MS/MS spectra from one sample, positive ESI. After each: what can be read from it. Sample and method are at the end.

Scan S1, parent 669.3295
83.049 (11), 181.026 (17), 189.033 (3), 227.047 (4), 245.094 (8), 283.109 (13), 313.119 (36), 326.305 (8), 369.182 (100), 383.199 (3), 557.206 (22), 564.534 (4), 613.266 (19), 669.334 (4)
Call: Tentative composition C34H55O9P2+. This spectrum alone may not be enough to confirm it. Observed at 20.6 min.

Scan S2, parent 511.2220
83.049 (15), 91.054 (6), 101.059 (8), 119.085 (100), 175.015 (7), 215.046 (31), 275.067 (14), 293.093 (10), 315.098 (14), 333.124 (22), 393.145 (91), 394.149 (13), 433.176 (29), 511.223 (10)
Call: Peaks explained: 433.176 C23H30O6P+, 393.145 C20H26O6P+, 333.124 C18H22O4P+, 215.046 C9H12O4P+, 119.085 C9H11+, 83.049 C5H7O+. Tentative composition C29H36O6P+. Observed at 18.0 min.
Chance of each structure for C29H35O6P [M+H]+: CC(C)(c1ccccc1)c1ccc(OP2(=O)OCC(CO)(CO)CO2)c(C(C)(C)c2ccccc2)c1 (in silico) (0.10) | other (0.90)

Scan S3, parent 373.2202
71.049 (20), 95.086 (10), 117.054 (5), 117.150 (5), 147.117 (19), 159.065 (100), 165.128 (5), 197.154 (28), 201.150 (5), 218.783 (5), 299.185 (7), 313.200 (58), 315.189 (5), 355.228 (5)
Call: Main product ions: 313.200 C17H29O5+, 197.154 C12H21O2+, 159.065 C7H11O4+, 71.049 C4H7O+. Ion C19H33O7+, likely [M+H]+ of C19H32O7; structure open. Observed at 18.3 min.

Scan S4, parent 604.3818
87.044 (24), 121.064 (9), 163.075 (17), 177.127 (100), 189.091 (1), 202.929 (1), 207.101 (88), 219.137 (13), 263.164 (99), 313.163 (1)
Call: Likely Cc1cc(CCC(=O)OCCOCCOCCOC(=O)CCc2cc(C)c(O)c(C(C)(C)C)c2)cc(C(C)(C)C)c1O (C34H50O8, [M+NH4]+). Class: Benzene and substituted derivatives. Observed at 20.2 min.
Chance of each structure for C34H50O8 [M+NH4]+: Cc1cc(CCC(=O)OCCOCCOCCOC(=O)CCc2cc(C)c(O)c(C(C)(C)C)c2)cc(C(C)(C)C)c1O (0.85) | other (0.15)

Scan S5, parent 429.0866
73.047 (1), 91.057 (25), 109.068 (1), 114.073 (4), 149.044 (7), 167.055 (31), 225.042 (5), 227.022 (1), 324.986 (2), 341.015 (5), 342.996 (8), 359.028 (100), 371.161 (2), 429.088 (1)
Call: Reads as siloxane background ion. Observed at 20.1 min.

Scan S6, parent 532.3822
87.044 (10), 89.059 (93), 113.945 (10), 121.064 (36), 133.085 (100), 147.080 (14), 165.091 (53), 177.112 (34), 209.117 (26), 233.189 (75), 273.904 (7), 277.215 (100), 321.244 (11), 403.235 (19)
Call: Likely CC(C)(C)CC(C)(C)c1ccc(OCCOCCOCCOCCOCCOCCOCCO)cc1 (C28H50O8, [M+NH4]+). Observed at 18.5 min.
Chance of each structure for C28H50O8 [M+NH4]+: CC(C)(C)CC(C)(C)c1ccc(OCCOCCOCCOCCOCCOCCOCCO)cc1 (0.73) | other (0.27)

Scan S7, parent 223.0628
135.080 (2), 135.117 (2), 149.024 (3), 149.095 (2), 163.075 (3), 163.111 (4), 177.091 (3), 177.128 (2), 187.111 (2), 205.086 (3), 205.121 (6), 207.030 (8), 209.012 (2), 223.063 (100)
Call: By mass alone: 135.080 C9H11O+. Observed at 17.0 min.

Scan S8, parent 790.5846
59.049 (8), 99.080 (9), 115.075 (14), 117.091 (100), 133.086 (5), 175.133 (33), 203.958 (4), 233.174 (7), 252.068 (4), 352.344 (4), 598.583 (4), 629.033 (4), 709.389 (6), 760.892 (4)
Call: Likely CC(O)COC(C)COC(C)COC(C)COC(C)COC(C)COC(C)COC(C)COC(C)COC(C)COC(C)COC(C)COC(C)CO (C39H80O14, [M+NH4]+). Class: Organooxygen compounds. Observed at 18.2 min.
Chance of each structure for C39H80O14 [M+NH4]+: CC(O)COC(C)COC(C)COC(C)COC(C)COC(C)COC(C)COC(C)COC(C)COC(C)COC(C)COC(C)COC(C)CO (0.74) | other (0.26)

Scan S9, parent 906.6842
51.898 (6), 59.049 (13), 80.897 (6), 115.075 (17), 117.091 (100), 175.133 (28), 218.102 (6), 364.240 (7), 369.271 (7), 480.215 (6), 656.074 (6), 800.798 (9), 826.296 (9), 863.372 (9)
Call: By mass alone: 117.091 C6H13O2+, 115.075 C6H11O2+, 59.049 C3H7O+. Observed at 19.2 min.

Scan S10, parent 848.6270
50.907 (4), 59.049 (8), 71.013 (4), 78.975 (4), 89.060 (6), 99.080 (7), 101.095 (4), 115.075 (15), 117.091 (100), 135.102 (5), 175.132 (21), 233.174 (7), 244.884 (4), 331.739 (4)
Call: Main product ions: 175.132 C9H19O3+, 117.091 C6H13O2+, 115.075 C6H11O2+, 59.049 C3H7O+. Likely CC(O)COC(C)COC(C)COC(C)COC(C)COC(C)COC(C)COC(C)COC(C)COC(C)COC(C)COC(C)COC(C)COC(C)CO (C42H86O15, [M+NH4]+). Class: Organooxygen compounds. Observed at 18.7 min.
Chance of each structure for C42H86O15 [M+NH4]+: CC(O)COC(C)COC(C)COC(C)COC(C)COC(C)COC(C)COC(C)COC(C)COC(C)COC(C)COC(C)COC(C)COC(C)CO (0.74) | other (0.26)

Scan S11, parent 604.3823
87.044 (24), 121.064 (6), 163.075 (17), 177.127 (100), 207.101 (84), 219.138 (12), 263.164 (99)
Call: Main product ions: 263.164 C16H23O3+, 207.101 C12H15O3+, 177.127 C12H17O+. Likely Cc1cc(CCC(=O)OCCOCCOCCOC(=O)CCc2cc(C)c(O)c(C(C)(C)C)c2)cc(C(C)(C)C)c1O (C34H50O8, [M+NH4]+). Class: Benzene and substituted derivatives. Observed at 19.7 min.
Chance of each structure for C34H50O8 [M+NH4]+: Cc1cc(CCC(=O)OCCOCCOCCOC(=O)CCc2cc(C)c(O)c(C(C)(C)C)c2)cc(C(C)(C)C)c1O (0.85) | other (0.15)

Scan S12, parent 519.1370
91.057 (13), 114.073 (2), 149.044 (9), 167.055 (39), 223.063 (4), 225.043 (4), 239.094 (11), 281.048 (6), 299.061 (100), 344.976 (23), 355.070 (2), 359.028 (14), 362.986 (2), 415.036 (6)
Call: Reads as siloxane background ion. Observed at 20.9 min.

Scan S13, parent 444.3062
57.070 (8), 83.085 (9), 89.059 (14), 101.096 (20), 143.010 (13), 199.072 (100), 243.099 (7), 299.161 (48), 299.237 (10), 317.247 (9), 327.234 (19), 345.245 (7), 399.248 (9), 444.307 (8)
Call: Ion C20H47NO7P+, likely [M+NH4]+ of C20H43O7P; structure open. This scan alone may not settle the call. Observed at 18.6 min.

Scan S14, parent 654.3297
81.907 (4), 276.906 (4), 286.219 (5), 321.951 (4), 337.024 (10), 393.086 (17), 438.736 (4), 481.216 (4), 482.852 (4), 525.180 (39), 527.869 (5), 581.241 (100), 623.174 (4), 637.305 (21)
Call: Tentatively CC(C)(C)c1ccc(OP2(=O)OCC3(CO2)COP(=O)(Oc2ccc(C(C)(C)C)cc2C(C)(C)C)OC3)c(C(C)(C)C)c1 (C33H50O8P2, [M+NH4]+). This scan alone may not settle the call. Observed at 20.7 min.
Chance of each structure for C33H50O8P2 [M+NH4]+: CC(C)(C)c1ccc(OP2(=O)OCC3(CO2)COP(=O)(Oc2ccc(C(C)(C)C)cc2C(C)(C)C)OC3)c(C(C)(C)C)c1 (0.60) | other (0.40)

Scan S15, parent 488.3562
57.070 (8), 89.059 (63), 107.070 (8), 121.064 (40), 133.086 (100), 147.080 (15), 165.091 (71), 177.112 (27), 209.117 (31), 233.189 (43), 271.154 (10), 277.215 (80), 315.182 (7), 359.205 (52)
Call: Likely CC(C)(C)CC(C)(C)c1ccc(OCCOCCOCCOCCOCCOCCO)cc1 (C26H46O7, [M+NH4]+). Class: Benzene and substituted derivatives. Observed at 18.5 min.
Chance of each structure for C26H46O7 [M+NH4]+: CC(C)(C)CC(C)(C)c1ccc(OCCOCCOCCOCCOCCOCCO)cc1 (0.72) | other (0.28)

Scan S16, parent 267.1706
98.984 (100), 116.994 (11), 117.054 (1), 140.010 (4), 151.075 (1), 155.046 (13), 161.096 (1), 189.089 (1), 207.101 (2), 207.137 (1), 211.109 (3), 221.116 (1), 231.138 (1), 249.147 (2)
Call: Likely Tributyl phosphate, CCCCOP(=O)(OCCCC)OCCCC (C12H27O4P, [M+H]+). Class: Organic phosphoric acids and derivatives. Observed at 17.9 min.
Chance of each structure for C12H27O4P [M+H]+: Tributyl phosphate, CCCCOP(=O)(OCCCC)OCCCC (0.89) | other (0.11)

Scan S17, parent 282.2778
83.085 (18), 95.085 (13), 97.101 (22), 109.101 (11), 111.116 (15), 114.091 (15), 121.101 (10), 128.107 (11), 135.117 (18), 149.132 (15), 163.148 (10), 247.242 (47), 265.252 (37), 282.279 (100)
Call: Tentatively the lipid FA 18:1 amide (C18H35NO, [M+H]+). Observed at 20.3 min.

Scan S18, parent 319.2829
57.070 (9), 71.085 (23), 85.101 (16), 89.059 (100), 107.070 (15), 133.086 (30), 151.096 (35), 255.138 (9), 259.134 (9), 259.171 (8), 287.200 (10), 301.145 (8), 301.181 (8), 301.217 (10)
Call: Tentatively Triethylene Glycol Monododecyl Ether, CCCCCCCCCCCCOCCOCCOCCO or a related isomer (C18H38O4, [M+H]+). Class: Organooxygen compounds. Observed at 19.6 min.
Chance of each structure for C18H38O4 [M+H]+: Triethylene Glycol Monododecyl Ether, CCCCCCCCCCCCOCCOCCOCCO (0.58) | other (0.42)

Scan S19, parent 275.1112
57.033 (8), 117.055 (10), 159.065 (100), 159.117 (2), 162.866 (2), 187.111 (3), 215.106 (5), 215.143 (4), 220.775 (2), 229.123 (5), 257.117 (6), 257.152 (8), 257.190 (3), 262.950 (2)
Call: Tentative composition C12H19O7+. Observed at 17.3 min.
Chance of each structure for C12H18O7 [M+H]+: 2,3-diacetyloxypropyl 4-oxopentanoate, CC(=O)CCC(=O)OCC(COC(C)=O)OC(C)=O (0.09) | CC(=O)CCC(=O)OC(COC(C)=O)COC(C)=O (in silico) (0.08) | other (0.83)

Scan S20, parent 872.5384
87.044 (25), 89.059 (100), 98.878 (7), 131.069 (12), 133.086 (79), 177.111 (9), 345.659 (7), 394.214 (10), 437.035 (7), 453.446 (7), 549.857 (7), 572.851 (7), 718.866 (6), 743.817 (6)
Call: Tentatively OCCOCCOCCOCCOCCOCCOCCOCCOCCOCCOCCOCCOCCOCCOCCOCCOCCOCCOCCO or a related isomer (C38H78O20, [M+NH4]+). Class: Organooxygen compounds. Observed at 17.2 min.
Chance of each structure for C38H78O20 [M+NH4]+: OCCOCCOCCOCCOCCOCCOCCOCCOCCOCCOCCOCCOCCOCCOCCOCCOCCOCCOCCO (0.41) | other (0.59)

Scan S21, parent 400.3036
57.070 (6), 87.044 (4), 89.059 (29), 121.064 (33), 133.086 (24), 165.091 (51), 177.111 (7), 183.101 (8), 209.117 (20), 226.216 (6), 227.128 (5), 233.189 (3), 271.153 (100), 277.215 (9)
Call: Likely Triton X-45(n=4), CC(C)(C)CC(C)(C)c1ccc(OCCOCCOCCOCCO)cc1 (C22H38O5, [M+NH4]+). Class: Benzene and substituted derivatives. Observed at 18.5 min.
Chance of each structure for C22H38O5 [M+NH4]+: Triton X-45(n=4), CC(C)(C)CC(C)(C)c1ccc(OCCOCCOCCOCCO)cc1 (0.78) | other (0.22)

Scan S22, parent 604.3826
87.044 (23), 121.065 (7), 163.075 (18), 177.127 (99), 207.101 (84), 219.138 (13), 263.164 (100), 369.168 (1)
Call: Likely Cc1cc(CCC(=O)OCCOCCOCCOC(=O)CCc2cc(C)c(O)c(C(C)(C)C)c2)cc(C(C)(C)C)c1O (C34H50O8, [M+NH4]+). Observed at 20.6 min.
Chance of each structure for C34H50O8 [M+NH4]+: Cc1cc(CCC(=O)OCCOCCOCCOC(=O)CCc2cc(C)c(O)c(C(C)(C)C)c2)cc(C(C)(C)C)c1O (0.85) | other (0.15)

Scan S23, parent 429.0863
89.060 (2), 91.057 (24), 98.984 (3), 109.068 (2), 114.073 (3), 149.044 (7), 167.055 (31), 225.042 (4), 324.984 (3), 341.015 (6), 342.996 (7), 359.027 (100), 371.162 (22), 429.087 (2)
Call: Reads as siloxane background ion. Observed at 18.4 min.

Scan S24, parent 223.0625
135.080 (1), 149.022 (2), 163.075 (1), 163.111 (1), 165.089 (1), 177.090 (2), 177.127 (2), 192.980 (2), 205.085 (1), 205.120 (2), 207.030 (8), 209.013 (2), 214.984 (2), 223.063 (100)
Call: By mass alone: 135.080 C9H11O+. Observed at 20.1 min.

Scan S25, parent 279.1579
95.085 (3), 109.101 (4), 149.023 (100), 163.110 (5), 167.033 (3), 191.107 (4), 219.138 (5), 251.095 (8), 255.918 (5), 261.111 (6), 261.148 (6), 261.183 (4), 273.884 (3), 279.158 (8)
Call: Ion C16H23O4+, likely [M+H]+ of C16H22O4; structure open. Class: Benzene and substituted derivatives. Observed at 17.6 min.
Chance of each structure for C16H22O4 [M+H]+: Octyl hydrogen phthalate, CCCCCCCCOC(=O)c1ccccc1C(=O)O (0.18) | Diisobutyl phthalate, CC(C)COC(=O)c1ccccc1C(=O)OCC(C)C (0.05) | Dibutyl phthalate, CCCCOC(=O)c1ccccc1C(=O)OCCCC (0.04) | other (0.73)

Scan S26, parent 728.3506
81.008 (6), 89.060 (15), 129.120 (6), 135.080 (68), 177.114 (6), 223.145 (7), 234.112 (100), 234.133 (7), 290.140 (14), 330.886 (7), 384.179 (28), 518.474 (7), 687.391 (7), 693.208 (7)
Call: Fragments: 384.179 C22H26NO5+, 234.133 C10H20NO5+, 234.112 C13H16NO3+, 135.080 C9H11O+, 81.008 C3HN2O+. Tentative composition C41H50N3O9+. Observed at 17.2 min.

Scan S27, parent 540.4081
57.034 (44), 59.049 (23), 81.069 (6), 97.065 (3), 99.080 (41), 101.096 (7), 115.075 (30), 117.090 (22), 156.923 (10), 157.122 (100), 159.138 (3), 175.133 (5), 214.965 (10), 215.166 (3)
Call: Ion C27H58NO9+, likely [M+NH4]+ of C27H54O9; structure open. Class: Organooxygen compounds. Observed at 17.7 min.
Chance of each structure for C27H54O9 [M+NH4]+: C=CCOCC(C)OCC(C)OCC(C)OCC(C)OCC(C)OCC(C)OCC(C)OCC(C)O (in silico) (0.19) | C=CCOC(C)COC(C)COC(C)COC(C)COC(C)COC(C)COC(C)COC(C)CO (in silico) (0.03) | other (0.78)

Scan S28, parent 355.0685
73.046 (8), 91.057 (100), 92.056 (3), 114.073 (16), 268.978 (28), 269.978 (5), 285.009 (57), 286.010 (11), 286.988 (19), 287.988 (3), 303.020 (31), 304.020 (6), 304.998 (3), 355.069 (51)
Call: Reads as siloxane background ion. Observed at 20.9 min.

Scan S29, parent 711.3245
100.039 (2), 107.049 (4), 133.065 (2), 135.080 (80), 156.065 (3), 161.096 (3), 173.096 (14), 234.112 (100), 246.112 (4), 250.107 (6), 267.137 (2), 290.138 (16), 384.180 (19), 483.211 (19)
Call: Main product ions: 483.211 C26H31N2O7+, 384.180 C22H26NO5+, 290.138 C16H20NO4+, 234.112 C13H16NO3+, 173.096 C12H13O+, 135.080 C9H11O+. Tentative composition C41H47N2O9+. Observed at 17.2 min.

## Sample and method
Instrument: LTQ Orbitrap Elite
Run type: blank
Dataset: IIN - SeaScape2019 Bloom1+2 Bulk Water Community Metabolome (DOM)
Tags: Exometabolome, DOM, non-targeted Metabolomics, Ocean Community Metabolome
MassIVE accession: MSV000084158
